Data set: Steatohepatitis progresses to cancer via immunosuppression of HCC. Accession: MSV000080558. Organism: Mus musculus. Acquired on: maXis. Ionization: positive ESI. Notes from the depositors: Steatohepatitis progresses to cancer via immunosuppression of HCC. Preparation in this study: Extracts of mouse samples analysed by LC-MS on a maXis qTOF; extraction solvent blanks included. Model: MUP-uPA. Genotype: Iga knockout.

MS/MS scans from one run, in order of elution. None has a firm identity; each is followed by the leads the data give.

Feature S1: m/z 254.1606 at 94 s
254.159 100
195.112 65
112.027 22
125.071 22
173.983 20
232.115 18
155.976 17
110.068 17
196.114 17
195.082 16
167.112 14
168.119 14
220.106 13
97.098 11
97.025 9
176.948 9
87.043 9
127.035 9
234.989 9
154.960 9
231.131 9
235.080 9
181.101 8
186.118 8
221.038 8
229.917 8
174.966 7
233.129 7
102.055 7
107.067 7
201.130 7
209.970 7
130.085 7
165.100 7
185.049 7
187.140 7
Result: The ion is C11H20N5O2+. A better scan would help confirm this.

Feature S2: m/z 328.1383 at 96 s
310.130 100 C15H20NO6+
328.136 56 precursor
264.121 49 C14H18NO4+
311.130 40
292.119 35 C15H18NO5+
244.093 21
129.101 18
120.081 17 C8H10N+
171.139 13 C10H19O2+
132.079 12 C9H10N+
312.147 12
149.137 11
116.066 11
311.292 11
215.136 11
185.143 10
198.088 10
178.086 10 C10H12NO2+
172.071 9
186.999 9
206.128 9
148.040 8 C8H6NO2+
246.987 8
183.005 8
175.118 8
270.325 8
282.134 8 C14H20NO5+
148.076 8 C9H10NO+
178.046 8
275.114 8 C12H19O7+
86.094 7
152.053 7
164.055 7 C5H10NO5+
196.059 7 C9H10NO4+
227.089 7 C11H15O5+
312.112 7
Result: The ion is C15H22NO7+. A better scan would help confirm this.

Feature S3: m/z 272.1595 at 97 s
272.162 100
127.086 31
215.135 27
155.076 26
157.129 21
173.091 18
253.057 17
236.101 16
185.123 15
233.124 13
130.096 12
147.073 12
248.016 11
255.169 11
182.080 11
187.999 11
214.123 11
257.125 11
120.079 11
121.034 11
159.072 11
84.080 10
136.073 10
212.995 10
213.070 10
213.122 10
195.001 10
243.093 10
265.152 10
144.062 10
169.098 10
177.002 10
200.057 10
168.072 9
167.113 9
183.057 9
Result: Best ion formula, uncertain: C12H22N3O4+. A better scan would help confirm this.

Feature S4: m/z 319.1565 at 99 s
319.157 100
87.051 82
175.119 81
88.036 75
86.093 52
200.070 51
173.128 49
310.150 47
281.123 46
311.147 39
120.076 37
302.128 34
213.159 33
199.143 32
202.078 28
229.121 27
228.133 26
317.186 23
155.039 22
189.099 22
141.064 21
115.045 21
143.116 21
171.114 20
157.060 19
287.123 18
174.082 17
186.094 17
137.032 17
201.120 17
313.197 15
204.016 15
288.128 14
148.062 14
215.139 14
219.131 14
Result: Best ion formula, uncertain: C18H23O5+. The call may need more than this one scan. Much of the strong signal is not assigned to this ion.

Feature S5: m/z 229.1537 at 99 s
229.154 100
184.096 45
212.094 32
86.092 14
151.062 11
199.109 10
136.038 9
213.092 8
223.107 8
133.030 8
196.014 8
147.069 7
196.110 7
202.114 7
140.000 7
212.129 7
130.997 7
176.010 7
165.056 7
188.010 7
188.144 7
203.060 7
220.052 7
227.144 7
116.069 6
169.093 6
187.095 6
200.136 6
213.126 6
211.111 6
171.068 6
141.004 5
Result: The ion is C11H21N2O3+. A better scan would help confirm this.

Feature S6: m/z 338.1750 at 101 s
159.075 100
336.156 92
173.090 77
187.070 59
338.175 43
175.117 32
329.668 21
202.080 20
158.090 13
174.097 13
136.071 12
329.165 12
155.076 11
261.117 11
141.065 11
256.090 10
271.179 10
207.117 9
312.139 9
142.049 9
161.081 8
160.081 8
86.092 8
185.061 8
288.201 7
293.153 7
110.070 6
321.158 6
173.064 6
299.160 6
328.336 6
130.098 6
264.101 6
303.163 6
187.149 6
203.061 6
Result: Best ion formula, uncertain: C21H24NO3+. A better scan would help confirm this. Much of the strong signal is not assigned to this ion.

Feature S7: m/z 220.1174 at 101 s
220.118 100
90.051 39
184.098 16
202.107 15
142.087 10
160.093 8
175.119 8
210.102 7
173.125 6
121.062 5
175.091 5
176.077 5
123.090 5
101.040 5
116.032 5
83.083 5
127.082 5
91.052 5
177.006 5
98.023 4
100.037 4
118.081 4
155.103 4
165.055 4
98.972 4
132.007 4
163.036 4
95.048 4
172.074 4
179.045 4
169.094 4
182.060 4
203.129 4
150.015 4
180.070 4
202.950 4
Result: The ion is C9H18NO5+.

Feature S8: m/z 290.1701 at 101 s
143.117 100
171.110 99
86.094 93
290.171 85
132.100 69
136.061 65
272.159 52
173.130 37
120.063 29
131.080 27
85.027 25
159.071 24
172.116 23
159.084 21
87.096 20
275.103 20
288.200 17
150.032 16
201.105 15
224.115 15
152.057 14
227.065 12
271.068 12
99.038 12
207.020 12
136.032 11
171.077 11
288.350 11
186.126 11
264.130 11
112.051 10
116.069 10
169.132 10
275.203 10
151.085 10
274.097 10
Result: Ion C12H24N3O5+, likely [M+H]+ of C12H23N3O5; structure open.

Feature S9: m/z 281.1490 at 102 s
136.073 100
281.149 78 precursor
116.071 16 C5H10NO2+
119.048 16 C8H7O+
201.116 16
258.141 13
152.053 13
137.075 12
84.081 12 C5H10N+
191.953 11
110.069 11
271.971 10
129.103 10 C6H13N2O+
272.144 10
211.112 9
219.124 9
209.036 9
262.036 8
279.165 8
214.013 7
242.121 7
246.033 7
88.035 7
127.053 7 C10H7+
250.038 7
192.069 7
274.126 7
276.170 7
132.079 6 C9H10N+
151.084 6
170.062 6
204.058 6
205.097 6 C11H13N2O2+
216.980 6
217.082 6
Result: Ion C14H21N2O4+, likely [M+H]+ of C14H20N2O4; structure open.

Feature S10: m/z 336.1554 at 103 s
173.091 100 C7H13N2O3+
336.154 86 precursor
136.074 44 C8H10NO+
174.094 17
261.128 13
215.139 12 C10H19N2O3+
203.065 11 C7H11N2O5+
185.095 9 C13H13O+
147.044 8 C9H7O2+
91.052 8 C2H7N2O2+
119.047 8 C3H7N2O3+
329.175 7
221.106 7 C15H13N2+
129.101 6 C6H13N2O+
316.131 6
86.094 6
143.078 6
259.972 5
281.151 5 C14H21N2O4+
288.142 5
159.075 5 C6H11N2O3+
323.178 5
334.165 5
178.095 5
120.076 5 C3H10N3O2+
294.117 5
316.093 5
323.079 5
143.841 5
285.055 5
317.087 5
317.139 5
118.060 4 C3H8N3O2+
242.157 4
247.089 4
293.099 4
Result: Ion C16H22N3O5+, likely [M+H]+ of C16H21N3O5; structure open.
Ranked candidates for C16H21N3O5 [M+H]+: Tyr-Pro-Gly, NC(Cc1ccc(O)cc1)C(=O)N1CCCC1C(=O)NCC(=O)O 0.38; other 0.62

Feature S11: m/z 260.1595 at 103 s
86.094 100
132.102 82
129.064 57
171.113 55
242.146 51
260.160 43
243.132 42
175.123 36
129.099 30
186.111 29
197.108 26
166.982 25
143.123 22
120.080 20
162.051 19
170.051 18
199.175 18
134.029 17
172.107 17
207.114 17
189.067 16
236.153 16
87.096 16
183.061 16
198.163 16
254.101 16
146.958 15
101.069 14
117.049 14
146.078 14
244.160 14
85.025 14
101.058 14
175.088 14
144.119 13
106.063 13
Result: Ion C11H22N3O4+, likely [M+H]+ of C11H21N3O4; structure open.

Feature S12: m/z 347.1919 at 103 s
216.099 100 C8H14N3O4+
347.195 96 precursor
171.147 62
201.121 51 C9H17N2O3+
330.165 51 C14H24N3O6+
199.142 45 C10H19N2O2+
86.094 44
329.184 42 C14H25N4O5+
110.070 32 C5H8N3+
105.063 28
129.072 24
336.652 24
188.100 23
229.114 21 C5H17N4O6+
229.131 21
345.214 20
129.102 20 C6H13N2O+
312.159 18
330.207 18
166.066 17 C12H8N+
189.130 17
228.106 17
173.159 17
200.134 17
84.077 16
112.082 16
116.069 16
327.170 15
199.073 15
171.078 15 C7H11N2O3+
215.123 14
274.072 14
345.187 14
247.152 14 C12H23O5+
99.082 13 C6H11O+
120.069 13
Result: Best ion formula, uncertain: C14H27N4O6+. A better scan would help confirm this.
Ranked candidates: Ser-Gln-Leu, CC(C)CC(NC(=O)C(CCC(N)=O)NC(=O)C(N)CO)C(=O)O as [M+H]+ 0.10; Ser-Gln-Ile, CCC(C)C(NC(=O)C(CCC(N)=O)NC(=O)C(N)CO)C(=O)O as [M+H]+ 0.04; COC(=O)C=CC(=O)NCC(NC(=O)C(N)CC(C)C)C(=O)O as [M+NH4]+ 0.03; other 0.83

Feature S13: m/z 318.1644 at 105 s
187.071 100 C7H11N2O4+
159.075 78 C6H11N2O3+
316.188 50
86.093 42
215.137 27 C10H19N2O3+
318.169 25 precursor
201.122 24 C9H17N2O3+
141.063 23
102.052 23
132.100 22 C6H14NO2+
189.089 21
133.103 21
203.134 17
116.069 17 C5H10NO2+
124.037 16
203.100 16
110.067 13
243.129 13
160.080 13
308.168 13
84.043 11 C4H6NO+
186.094 11
199.111 10
156.099 9
197.128 9 C10H17N2O2+
300.156 9 C13H22N3O5+
205.089 9
308.679 9
316.133 9
189.061 9
229.120 9 C10H17N2O4+
204.093 8
200.102 8 C8H14N3O3+
170.054 8 C6H8N3O3+
129.094 7
302.163 7
Result: Ion C13H24N3O6+, likely [M+H]+ of C13H23N3O6; structure open. A better scan would help confirm this.
Ranked candidates for C13H23N3O6 [M+H]+: Asp-Ala-Leu, CC(C)CC(NC(=O)C(C)NC(=O)C(N)CC(=O)O)C(=O)O 0.06; Asp-Ala-Ile, CCC(C)C(NC(=O)C(C)NC(=O)C(N)CC(=O)O)C(=O)O 0.04; other 0.90

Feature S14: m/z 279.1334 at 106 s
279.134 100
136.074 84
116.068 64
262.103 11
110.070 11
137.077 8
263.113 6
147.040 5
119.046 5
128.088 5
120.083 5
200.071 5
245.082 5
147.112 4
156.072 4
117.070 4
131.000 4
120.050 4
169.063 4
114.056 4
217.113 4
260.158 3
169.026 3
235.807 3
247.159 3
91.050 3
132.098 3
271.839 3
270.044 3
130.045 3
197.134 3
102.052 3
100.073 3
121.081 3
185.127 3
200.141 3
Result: The ion is C14H19N2O4+. A better scan would help confirm this.

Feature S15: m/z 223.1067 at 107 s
166.085 100 C9H12NO2+
120.079 93
223.106 77 precursor
177.103 15 C10H13N2O+
121.084 13
157.971 7
163.036 6
167.085 6
113.965 5
137.085 5
147.109 5
149.052 5
214.063 5
175.144 5
217.129 5
141.958 5
154.072 5
171.056 5 C10H7N2O+
173.090 5
149.095 4 C10H13O+
156.075 4
176.997 4
130.086 4 C6H12NO2+
131.070 4
159.104 4
203.071 4
213.039 4
113.069 4
169.135 4
193.016 4
87.039 4
121.061 4
135.040 4
159.965 4
178.107 4
146.939 4
Result: [M+H]+ of C11H14N2O3; probably Glycyl-phenylalanine, NCC(=O)NC(Cc1ccccc1)C(=O)O or a near isomer. Class: Carboxylic acids and derivatives.
Ranked candidates for C11H14N2O3 [M+H]+: Glycyl-phenylalanine, NCC(=O)NC(Cc1ccccc1)C(=O)O 0.88; other 0.12

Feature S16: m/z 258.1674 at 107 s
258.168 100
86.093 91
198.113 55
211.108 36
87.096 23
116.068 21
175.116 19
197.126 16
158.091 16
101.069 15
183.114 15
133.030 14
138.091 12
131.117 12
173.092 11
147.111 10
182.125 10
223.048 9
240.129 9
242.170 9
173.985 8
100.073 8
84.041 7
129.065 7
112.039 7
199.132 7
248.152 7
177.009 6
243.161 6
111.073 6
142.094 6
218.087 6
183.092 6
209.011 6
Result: Best ion formula, uncertain: C13H24NO4+. The call may need more than this one scan.
